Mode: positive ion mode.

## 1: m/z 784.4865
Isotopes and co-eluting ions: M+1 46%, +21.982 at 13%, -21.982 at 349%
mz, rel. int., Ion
67.0543, 0.156, C5H7+
69.0698, 0.115, C5H9+
79.0542, 0.154, C6H7+
81.0698, 0.115, C6H9+
86.0964, 0.131, C5H12N+
91.0542, 0.179, C7H7+
120.9661, 0.614, 
164.0083, 0.574, C2H8NNaO4P+
184.0733, 0.312, 
303.7490, 0.095, 
621.4868, 0.132, 
643.4684, 1.000, C41H64NaO4+
741.4454, 0.513, C41H67NaO8P+ (C2H5N lost)
784.4855, 0.418, C43H72NNaO8P+ (precursor)
Which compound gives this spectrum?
Tentative composition C43H72NNaO8P+. Likely class: Glycerophospholipids. It comes off at 11.0 min. CE 40.

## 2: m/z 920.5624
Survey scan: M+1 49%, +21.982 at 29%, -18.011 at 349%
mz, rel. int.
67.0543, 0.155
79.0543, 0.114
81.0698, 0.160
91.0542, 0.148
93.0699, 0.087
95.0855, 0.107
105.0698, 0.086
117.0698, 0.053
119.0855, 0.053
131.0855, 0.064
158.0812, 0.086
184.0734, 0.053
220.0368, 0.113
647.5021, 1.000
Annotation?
By mass alone: 158.0812 C7H12NO3+, 131.0855 C10H11+, 119.0855 C9H11+, 117.0698 C9H9+, 105.0698 C8H9+, 95.0855 C7H11+, 93.0699 C7H9+, 91.0542 C7H7+, 81.0698 C6H9+, 79.0543 C6H7+, 67.0543 C5H7+. Formula: undetermined. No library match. It comes off at 11.0 min. CE 40.

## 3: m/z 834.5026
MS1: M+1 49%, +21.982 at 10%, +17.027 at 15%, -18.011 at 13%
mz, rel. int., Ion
67.0542, 0.043, C5H7+
81.0698, 0.041, C6H9+
86.0964, 0.225, C5H12N+
91.0542, 0.104, C7H7+
105.0697, 0.048, C8H9+
120.9661, 0.273, 
124.9998, 0.150, 
164.0082, 0.303, C2H8NNaO4P+
184.0733, 1.000, 
207.9981, 0.237, C3H8NNaO6P+
649.5140, 0.052, 
693.4836, 0.614, 
791.4615, 0.203, C45H69NaO8P+ (C2H5N lost)
834.5009, 0.218, C47H74NNaO8P+ (precursor)
Best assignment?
Tentative composition C47H74NNaO8P+. It comes off at 11.0 min. CE 40.

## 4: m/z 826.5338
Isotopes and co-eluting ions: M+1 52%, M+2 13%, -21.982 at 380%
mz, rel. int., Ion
67.0543, 0.123, C5H7+
69.0699, 0.099, C5H9+
71.0730, 0.135, 
79.0542, 0.126, C6H7+
81.0699, 0.123, C6H9+
86.0964, 0.751, C5H12N+
91.0542, 0.164, C7H7+
93.0700, 0.087, C7H9+
124.9998, 0.152, 
146.9817, 0.528, C2H5NaO4P+
184.0733, 0.530, 
643.4683, 1.000, 
767.4599, 0.770, C43H69NaO8P+ (C3H9N lost)
826.5332, 0.347, C46H78NNaO8P+ (precursor)
Annotation?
Likely formula C46H78NO8P ([M+Na]+, ion C46H78NNaO8P+). It comes off at 11.0 min. CE 40.

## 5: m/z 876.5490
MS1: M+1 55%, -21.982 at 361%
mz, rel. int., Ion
67.0543, 0.054, C5H7+
71.0730, 0.053, 
79.0542, 0.052, C6H7+
81.0699, 0.032, 
86.0964, 0.305, C5H12N+
91.0542, 0.119, C7H7+
93.0699, 0.042, C7H9+
105.0699, 0.050, C8H9+
146.9818, 0.294, C2H5NaO4P+
184.0733, 0.042, 
671.5047, 0.050, C45H67O4+
693.4835, 1.000, 
817.4763, 0.524, C47H71NaO8P+ (C3H9N lost)
876.5491, 0.374, C50H80NNaO8P+ (precursor)
What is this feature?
Probably PC 42:10, C50H80NO8P, as [M+Na]+. It comes off at 11.0 min. CE 40.

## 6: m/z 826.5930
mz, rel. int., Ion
67.0543, 0.136, C5H7+
71.0730, 0.129, 
79.0542, 0.103, C6H7+
81.0698, 0.091, C6H9+
86.0964, 0.797, C5H12N+
91.0542, 0.138, C7H7+
93.0699, 0.072, C7H9+
124.9999, 0.202, 
146.9817, 0.549, 
184.0733, 1.000, 
303.7586, 0.081, 
621.4873, 0.075, C34H70O7P+
643.4685, 0.954, C36H68O7P+
767.4596, 0.726, 
Identity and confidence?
Probably PC 38:4;O, C46H84NO9P, as [M+H]+. The spectrum may be mixed. It comes off at 11.0 min. CE 40.

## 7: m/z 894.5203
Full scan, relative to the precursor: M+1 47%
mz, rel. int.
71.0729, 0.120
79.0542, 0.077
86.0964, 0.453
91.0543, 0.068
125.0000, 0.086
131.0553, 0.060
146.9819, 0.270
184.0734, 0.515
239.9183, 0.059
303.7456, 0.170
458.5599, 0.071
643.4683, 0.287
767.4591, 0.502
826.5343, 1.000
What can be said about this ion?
By mass alone: 91.0543 C7H7+, 86.0964 C5H12N+, 79.0542 C6H7+. Formula: undetermined. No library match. It comes off at 11.1 min. CE 40.

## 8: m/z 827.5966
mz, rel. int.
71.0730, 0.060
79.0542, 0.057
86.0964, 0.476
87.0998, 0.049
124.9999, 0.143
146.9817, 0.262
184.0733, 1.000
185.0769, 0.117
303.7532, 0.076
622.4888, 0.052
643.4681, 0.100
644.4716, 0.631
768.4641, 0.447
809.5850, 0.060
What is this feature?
Probably PC 38:4;O, C46H84NO9P, as [M+H]+. The selected precursor is its M+1 isotope peak. The spectrum may be mixed. It comes off at 11.1 min. CE 40.

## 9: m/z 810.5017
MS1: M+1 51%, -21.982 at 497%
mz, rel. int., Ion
67.0543, 0.191, C5H7+
79.0542, 0.140, C6H7+
81.0699, 0.180, C6H9+
91.0542, 0.164, C7H7+
93.0698, 0.101, C7H9+
95.0855, 0.112, C7H11+
105.0699, 0.071, C8H9+
120.9661, 0.600, 
164.0082, 0.542, C2H8NNaO4P+
184.0733, 0.221, 
647.5027, 0.097, 
669.4843, 1.000, C43H66NaO4+
767.4600, 0.543, C43H69NaO8P+ (C2H5N lost)
810.5028, 0.390, C45H74NNaO8P+ (precursor)
What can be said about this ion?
Tentative composition C45H74NNaO8P+. Likely class: Glycerophospholipids. It comes off at 11.1 min. CE 40.

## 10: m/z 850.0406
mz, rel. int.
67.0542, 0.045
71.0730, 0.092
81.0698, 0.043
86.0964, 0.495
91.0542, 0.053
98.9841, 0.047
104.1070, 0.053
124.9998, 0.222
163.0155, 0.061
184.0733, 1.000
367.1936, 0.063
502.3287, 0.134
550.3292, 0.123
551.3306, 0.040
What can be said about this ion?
By mass alone: 104.1070 C5H14NO+, 91.0542 C7H7+, 86.0964 C5H12N+. Formula: undetermined. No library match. The spectrum may be mixed. It comes off at 11.1 min. CE 40.

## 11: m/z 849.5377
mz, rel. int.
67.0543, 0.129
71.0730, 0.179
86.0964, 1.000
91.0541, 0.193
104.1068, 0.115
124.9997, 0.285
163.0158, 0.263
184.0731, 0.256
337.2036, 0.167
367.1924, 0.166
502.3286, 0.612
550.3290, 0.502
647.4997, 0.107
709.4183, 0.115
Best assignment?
Likely multiply charged ion. This ion alone may not settle the call. The spectrum may be mixed. It comes off at 11.1 min. CE 40.

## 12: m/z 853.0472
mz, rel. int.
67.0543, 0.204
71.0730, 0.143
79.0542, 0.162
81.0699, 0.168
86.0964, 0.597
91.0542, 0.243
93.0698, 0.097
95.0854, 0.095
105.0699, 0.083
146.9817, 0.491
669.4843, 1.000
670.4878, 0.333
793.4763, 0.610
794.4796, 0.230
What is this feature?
By mass alone: 105.0699 C8H9+, 95.0854 C7H11+, 93.0698 C7H9+, 91.0542 C7H7+, 86.0964 C5H12N+, 81.0699 C6H9+, 79.0542 C6H7+, 67.0543 C5H7+. Commonly read as 91.0542 (benzyl or tropylium), though other structures fit. Formula: undetermined. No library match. The spectrum may be mixed. It comes off at 11.1 min. CE 40.

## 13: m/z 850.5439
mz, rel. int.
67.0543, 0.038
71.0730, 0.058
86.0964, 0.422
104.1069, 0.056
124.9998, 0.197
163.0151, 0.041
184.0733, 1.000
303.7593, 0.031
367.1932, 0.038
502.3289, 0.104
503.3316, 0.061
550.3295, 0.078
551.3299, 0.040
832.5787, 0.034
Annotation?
By mass alone: 104.1069 C5H14NO+, 86.0964 C5H12N+. Formula: undetermined. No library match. The spectrum may be mixed. It comes off at 11.1 min. CE 40.

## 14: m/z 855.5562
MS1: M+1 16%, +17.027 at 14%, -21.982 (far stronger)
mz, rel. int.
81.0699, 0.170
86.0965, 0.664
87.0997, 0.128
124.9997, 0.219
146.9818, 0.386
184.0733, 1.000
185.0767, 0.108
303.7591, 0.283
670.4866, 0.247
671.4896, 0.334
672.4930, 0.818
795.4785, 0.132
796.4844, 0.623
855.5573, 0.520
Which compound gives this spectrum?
Mass differences fit C3H9N to 796.4844. By mass alone: 86.0965 C5H12N+, 81.0699 C6H9+. Formula: undetermined. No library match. It comes off at 11.2 min. CE 40.

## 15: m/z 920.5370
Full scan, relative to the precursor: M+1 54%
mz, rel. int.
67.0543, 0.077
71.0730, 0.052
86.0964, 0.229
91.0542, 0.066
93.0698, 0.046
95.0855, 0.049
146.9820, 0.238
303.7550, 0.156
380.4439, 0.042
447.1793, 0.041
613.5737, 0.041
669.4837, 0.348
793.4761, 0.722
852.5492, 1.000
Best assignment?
By mass alone: 91.0542 C7H7+, 86.0964 C5H12N+, 67.0543 C5H7+. Commonly read as 86.0964 (leucine or isoleucine immonium), though other structures fit. Formula: undetermined. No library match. It comes off at 11.2 min. CE 40.

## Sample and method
Source: Homo sapiens
MS platform: Thermo Q Exactive HF-X Orbitrap
Treatment: beta-glucan
Method: reversed phase C18, positive mode
Material: monocytes (cultured cells)
This injection: chromatography: Reversed phase; ACQUITY UPLC BEH C18 (100 x 2.1mm,1.7um); sample source: Cultured cells
Title: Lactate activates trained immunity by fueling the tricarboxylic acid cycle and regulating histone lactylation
